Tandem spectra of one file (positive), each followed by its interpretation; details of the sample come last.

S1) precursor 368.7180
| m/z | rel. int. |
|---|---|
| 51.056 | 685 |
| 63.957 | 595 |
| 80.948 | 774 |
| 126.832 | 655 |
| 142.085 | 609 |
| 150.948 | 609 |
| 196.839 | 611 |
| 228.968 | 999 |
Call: Likely inorganic or metal-containing ion. Confidence 0.65. tR 1.4 min. Energy setting: 23.

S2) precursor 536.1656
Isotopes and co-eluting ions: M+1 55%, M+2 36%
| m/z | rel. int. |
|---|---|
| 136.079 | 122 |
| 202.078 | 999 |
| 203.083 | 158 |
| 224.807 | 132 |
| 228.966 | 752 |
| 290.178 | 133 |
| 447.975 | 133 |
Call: Likely siloxane background ion. This scan alone may not settle the call. Confidence 0.93. tR 1.1 min. Energy setting: 23.

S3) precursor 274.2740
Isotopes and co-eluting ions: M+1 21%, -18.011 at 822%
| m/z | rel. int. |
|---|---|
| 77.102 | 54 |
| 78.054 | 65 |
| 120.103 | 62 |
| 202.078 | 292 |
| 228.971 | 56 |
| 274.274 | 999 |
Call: Ion formula probably C16H36NO2+. tR 1.0 min. Energy setting: 23.

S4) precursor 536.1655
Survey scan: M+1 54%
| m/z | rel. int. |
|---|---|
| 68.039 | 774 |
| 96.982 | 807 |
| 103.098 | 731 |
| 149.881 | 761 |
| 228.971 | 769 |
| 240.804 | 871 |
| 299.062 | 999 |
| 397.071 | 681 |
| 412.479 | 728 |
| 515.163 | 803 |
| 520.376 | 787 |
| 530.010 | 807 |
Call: Likely siloxane background ion. This scan alone may not settle the call. Confidence 0.93. tR 1.4 min. Energy setting: 23.

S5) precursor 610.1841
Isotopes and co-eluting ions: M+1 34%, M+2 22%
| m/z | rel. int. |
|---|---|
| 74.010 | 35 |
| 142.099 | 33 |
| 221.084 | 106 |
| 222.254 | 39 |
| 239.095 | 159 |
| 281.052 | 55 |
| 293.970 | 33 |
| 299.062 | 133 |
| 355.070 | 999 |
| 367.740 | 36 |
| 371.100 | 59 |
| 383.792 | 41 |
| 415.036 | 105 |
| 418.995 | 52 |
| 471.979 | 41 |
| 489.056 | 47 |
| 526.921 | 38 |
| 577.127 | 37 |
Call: Likely siloxane background ion. Confidence 0.95. tR 1.1 min. Energy setting: 23.

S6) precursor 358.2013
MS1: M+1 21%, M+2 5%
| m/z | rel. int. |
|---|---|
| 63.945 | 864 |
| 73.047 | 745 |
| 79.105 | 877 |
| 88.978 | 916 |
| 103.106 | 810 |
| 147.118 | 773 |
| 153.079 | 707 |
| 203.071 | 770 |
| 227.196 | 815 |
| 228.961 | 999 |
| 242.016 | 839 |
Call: Ion formula probably C21H28NO4+. This scan alone may not settle the call. Much of the strong signal is not assigned to this ion. tR 1.1 min. Energy setting: 23.

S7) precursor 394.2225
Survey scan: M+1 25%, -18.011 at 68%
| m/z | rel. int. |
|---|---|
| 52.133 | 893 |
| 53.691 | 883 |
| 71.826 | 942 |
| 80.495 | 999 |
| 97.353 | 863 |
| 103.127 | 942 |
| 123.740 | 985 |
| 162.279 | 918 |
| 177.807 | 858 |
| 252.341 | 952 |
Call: Ion formula probably C21H32NO6+. This scan alone may not settle the call. Much of the strong signal is not assigned to this ion. tR 1.1 min. Energy setting: 23.

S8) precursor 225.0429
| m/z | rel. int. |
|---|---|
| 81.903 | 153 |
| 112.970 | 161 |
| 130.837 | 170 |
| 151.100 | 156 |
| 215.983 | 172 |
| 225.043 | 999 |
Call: Likely inorganic or metal-containing ion. Confidence 0.65. The spectrum may be mixed. tR 1.4 min. Energy setting: 23.

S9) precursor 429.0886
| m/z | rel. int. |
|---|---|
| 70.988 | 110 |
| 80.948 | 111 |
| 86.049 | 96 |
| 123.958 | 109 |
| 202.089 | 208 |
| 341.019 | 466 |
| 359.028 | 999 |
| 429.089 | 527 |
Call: Likely siloxane background ion. This scan alone may not settle the call. Confidence 0.93. The spectrum may be mixed. tR 1.4 min. Energy setting: 23.

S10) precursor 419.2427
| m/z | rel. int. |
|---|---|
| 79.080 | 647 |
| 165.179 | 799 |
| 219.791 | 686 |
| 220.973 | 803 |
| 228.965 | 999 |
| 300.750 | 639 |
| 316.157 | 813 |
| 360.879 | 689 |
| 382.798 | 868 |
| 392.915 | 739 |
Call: Ion formula probably C24H35O6+. Another ion of the same compound would help confirm this. Much of the strong signal is not assigned to this ion. The spectrum may be mixed. tR 1.0 min. Energy setting: 23.

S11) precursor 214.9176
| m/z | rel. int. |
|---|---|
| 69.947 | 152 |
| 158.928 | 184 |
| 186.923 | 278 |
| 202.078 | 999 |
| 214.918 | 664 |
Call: Ion formula probably C5HClNaO4S+. This scan alone may not settle the call. tR 1.3 min. Energy setting: 23.

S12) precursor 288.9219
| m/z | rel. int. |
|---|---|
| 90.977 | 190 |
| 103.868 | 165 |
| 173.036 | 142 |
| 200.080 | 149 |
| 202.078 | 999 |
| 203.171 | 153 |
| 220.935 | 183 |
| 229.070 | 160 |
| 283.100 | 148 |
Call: Likely inorganic or metal-containing ion. This scan alone may not settle the call. Confidence 0.78. tR 1.3 min. Energy setting: 23.

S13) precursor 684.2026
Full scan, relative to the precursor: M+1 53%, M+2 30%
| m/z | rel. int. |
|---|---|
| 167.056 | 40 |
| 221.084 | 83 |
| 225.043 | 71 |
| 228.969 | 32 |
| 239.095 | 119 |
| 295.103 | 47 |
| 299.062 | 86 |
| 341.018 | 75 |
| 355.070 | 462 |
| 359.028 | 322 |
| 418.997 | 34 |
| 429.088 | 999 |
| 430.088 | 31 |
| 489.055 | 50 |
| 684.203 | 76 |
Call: Likely siloxane background ion. Confidence 0.95. tR 1.3 min. Energy setting: 23.

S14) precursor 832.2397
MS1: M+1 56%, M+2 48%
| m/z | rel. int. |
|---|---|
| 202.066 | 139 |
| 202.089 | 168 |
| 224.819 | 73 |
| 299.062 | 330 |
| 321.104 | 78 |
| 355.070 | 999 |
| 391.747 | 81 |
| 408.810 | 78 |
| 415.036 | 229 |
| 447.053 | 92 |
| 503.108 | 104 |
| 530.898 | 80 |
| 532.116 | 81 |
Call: Likely siloxane background ion. This scan alone may not settle the call. Confidence 0.93. tR 1.3 min. Energy setting: 23.

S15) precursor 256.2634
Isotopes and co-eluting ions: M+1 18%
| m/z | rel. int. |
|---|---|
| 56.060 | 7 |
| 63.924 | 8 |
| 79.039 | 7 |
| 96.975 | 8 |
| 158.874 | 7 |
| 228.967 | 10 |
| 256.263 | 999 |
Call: Ion formula probably C16H34NO+. Another ion of the same compound would help confirm this. tR 1.1 min. Energy setting: 23.

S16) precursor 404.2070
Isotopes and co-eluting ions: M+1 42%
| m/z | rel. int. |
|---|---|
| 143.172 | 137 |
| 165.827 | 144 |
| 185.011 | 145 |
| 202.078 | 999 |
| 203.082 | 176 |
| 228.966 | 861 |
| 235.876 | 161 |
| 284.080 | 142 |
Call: Ion formula probably C22H30NO6+. This scan alone may not settle the call. Much of the strong signal is not assigned to this ion. tR 1.0 min. Energy setting: 23.

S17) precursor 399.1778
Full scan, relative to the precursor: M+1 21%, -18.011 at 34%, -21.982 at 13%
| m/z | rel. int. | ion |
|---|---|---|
| 82.050 | 20 |  |
| 87.029 | 20 |  |
| 202.078 | 117 | C16H10+• |
| 273.028 | 21 |  |
| 399.178 | 999 | C21H28NaO6+ precursor |
Call: Ion formula probably C21H28NaO6+. Another ion of the same compound would help confirm this. Confidence 0.70. tR 1.3 min. Energy setting: 23.

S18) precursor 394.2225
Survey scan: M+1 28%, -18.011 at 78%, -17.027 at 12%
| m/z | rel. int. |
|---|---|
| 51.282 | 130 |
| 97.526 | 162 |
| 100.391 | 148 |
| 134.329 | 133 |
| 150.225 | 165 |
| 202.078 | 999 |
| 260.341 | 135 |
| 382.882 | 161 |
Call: Ion formula probably C21H32NO6+. This scan alone may not settle the call. Much of the strong signal is not assigned to this ion. tR 1.3 min. Energy setting: 23.

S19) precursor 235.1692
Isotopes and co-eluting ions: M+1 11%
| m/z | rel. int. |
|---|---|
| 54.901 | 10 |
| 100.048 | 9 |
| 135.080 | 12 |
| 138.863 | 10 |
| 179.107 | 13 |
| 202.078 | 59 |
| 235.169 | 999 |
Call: Ion formula probably C15H23O2+. tR 1.3 min. Energy setting: 23.

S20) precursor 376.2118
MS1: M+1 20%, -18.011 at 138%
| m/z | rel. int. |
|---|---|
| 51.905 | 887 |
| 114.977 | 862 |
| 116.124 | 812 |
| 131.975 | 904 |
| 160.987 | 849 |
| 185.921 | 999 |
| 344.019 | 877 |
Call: Ion formula probably C21H30NO5+. Another ion of the same compound would help confirm this. Much of the strong signal is not assigned to this ion. tR 1.3 min. Energy setting: 23.

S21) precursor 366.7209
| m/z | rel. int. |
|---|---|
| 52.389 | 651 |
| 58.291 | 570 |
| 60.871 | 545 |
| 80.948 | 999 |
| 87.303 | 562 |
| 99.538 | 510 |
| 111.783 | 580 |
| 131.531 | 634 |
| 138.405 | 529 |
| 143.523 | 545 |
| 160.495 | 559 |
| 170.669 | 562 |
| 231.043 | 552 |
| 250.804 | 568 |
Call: Likely inorganic or metal-containing ion. This scan alone may not settle the call. Confidence 0.78. tR 1.4 min. Energy setting: 23.

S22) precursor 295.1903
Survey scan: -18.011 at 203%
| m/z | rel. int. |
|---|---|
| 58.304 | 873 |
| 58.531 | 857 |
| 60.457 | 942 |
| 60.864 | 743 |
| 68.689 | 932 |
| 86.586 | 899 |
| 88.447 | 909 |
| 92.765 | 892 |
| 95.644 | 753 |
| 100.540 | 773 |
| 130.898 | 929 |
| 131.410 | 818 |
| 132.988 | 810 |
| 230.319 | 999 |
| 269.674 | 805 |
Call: Ion formula probably C17H27O4+. This scan alone may not settle the call. Much of the strong signal is not assigned to this ion. tR 1.2 min. Energy setting: 23.

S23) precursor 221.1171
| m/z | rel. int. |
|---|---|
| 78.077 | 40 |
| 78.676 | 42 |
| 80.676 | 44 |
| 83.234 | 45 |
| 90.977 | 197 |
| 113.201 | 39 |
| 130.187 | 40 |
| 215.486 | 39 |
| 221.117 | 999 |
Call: Ion formula probably C13H17O3+. May be an in-source fragment. tR 1.2 min. Energy setting: 23.

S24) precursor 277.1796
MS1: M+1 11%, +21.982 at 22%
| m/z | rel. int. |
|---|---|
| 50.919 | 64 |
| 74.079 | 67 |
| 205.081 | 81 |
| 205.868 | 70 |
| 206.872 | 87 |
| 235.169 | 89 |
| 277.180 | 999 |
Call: Ion formula probably C17H25O3+. tR 1.2 min. Energy setting: 23.

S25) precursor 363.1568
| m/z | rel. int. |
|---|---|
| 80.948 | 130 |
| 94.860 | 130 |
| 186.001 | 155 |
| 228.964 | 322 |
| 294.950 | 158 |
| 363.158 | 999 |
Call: Ion formula probably C21H24NaO4+. Another ion of the same compound would help confirm this. tR 1.2 min. Energy setting: 23.

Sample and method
Sample origin: Homo sapiens
MS platform: Thermo Orbitrap Exploris 240
Study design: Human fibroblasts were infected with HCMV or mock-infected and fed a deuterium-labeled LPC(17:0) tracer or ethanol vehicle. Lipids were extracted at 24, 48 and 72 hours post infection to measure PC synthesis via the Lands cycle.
Sample metadata: material: cultured fibroblast cells; time: 24 hours post infection; strain: HFF-hTERT fibroblasts; treatment: HCMV infection (TB40/E-GFP)
Data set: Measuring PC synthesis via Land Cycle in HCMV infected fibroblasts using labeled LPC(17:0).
